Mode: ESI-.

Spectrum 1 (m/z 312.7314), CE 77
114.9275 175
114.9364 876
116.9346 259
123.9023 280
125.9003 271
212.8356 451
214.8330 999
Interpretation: Likely inorganic or metal-containing ion. Observed at 12.5 min.

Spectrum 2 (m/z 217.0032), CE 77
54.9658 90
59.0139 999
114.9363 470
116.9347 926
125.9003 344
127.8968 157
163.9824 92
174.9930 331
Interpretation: Likely inorganic or metal-containing ion. A better scan would help confirm this. The spectrum may be mixed. Observed at 12.5 min.

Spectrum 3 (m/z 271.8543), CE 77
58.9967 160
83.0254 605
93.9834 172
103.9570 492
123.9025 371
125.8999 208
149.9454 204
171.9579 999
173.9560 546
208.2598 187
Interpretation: Likely inorganic or metal-containing ion. Observed at 12.5 min.

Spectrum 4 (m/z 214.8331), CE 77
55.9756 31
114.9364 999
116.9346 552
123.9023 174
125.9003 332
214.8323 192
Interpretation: Likely inorganic or metal-containing ion. Observed at 12.6 min.

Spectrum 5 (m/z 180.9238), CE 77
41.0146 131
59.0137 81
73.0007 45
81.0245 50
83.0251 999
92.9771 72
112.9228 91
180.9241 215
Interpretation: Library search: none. Formula: undetermined. Observed at 12.6 min.

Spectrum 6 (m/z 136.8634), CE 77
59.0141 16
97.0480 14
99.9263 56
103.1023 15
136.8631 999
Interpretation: Likely inorganic or metal-containing ion. A better scan would help confirm this. Observed at 12.6 min.

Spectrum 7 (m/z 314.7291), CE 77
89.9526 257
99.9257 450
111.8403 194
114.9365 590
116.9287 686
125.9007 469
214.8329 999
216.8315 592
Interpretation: Likely inorganic or metal-containing ion. Observed at 12.6 min.

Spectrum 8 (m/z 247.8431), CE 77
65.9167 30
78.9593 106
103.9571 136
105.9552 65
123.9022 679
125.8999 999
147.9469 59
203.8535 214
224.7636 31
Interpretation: Likely inorganic or metal-containing ion. Observed at 12.6 min.

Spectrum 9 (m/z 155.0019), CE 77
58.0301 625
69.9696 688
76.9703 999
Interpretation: Best ion formula, uncertain: C3H7O5S-. Observed at 12.6 min.

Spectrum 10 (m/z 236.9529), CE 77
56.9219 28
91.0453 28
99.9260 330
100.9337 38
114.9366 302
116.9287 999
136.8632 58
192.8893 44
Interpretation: Likely inorganic or metal-containing ion. A better scan would help confirm this. Observed at 12.6 min.

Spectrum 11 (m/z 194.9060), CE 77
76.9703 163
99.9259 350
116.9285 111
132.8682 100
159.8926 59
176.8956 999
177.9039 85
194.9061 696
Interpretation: Likely inorganic or metal-containing ion. Observed at 12.6 min.

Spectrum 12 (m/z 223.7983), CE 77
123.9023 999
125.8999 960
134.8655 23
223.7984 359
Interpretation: Likely inorganic or metal-containing ion. A better scan would help confirm this. Observed at 12.6 min.

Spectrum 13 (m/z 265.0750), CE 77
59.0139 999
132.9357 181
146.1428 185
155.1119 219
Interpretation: Best ion formula, uncertain: C10H17O6S-. Observed at 12.6 min.
Peak formulas, by exact mass: 59.0139 = C2H3O2-

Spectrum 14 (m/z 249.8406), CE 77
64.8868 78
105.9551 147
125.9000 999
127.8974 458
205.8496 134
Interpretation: Likely inorganic or metal-containing ion. Observed at 12.6 min.

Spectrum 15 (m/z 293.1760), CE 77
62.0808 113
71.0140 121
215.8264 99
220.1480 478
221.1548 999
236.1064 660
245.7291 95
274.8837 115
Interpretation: Ion formula C17H25O4-; adduct and structure open. A better scan would help confirm this. Observed at 12.6 min.

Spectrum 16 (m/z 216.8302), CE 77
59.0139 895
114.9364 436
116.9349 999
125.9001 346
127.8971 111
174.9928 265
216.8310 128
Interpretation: Likely inorganic or metal-containing ion. Observed at 12.6 min.

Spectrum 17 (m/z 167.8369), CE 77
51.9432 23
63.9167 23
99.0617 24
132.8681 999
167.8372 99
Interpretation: Likely inorganic or metal-containing ion. Observed at 12.6 min.

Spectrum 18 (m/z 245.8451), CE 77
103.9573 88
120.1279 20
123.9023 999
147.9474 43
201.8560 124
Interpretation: Likely inorganic or metal-containing ion. Observed at 12.6 min.

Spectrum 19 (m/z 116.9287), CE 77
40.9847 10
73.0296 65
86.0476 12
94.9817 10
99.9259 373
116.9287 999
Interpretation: Likely inorganic or metal-containing ion. Observed at 12.6 min.

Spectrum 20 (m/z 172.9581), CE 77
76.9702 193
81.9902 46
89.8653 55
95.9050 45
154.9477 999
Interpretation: Best ion formula, uncertain: C2H5O5S2-. A better scan would help confirm this. The spectrum may be mixed. Observed at 12.6 min.
Peak formulas, by exact mass: 76.9702 = CHO2S-; 154.9477 = C2H3O4S2-

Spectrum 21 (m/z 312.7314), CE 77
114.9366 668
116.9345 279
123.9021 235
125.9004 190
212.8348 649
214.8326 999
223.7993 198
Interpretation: Likely inorganic or metal-containing ion. Observed at 12.6 min.

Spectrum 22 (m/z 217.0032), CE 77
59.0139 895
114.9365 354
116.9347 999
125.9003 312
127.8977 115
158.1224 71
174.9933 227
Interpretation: Likely inorganic or metal-containing ion. A better scan would help confirm this. Observed at 12.6 min.

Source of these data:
Instrument: Thermo Orbitrap Exploris 240
This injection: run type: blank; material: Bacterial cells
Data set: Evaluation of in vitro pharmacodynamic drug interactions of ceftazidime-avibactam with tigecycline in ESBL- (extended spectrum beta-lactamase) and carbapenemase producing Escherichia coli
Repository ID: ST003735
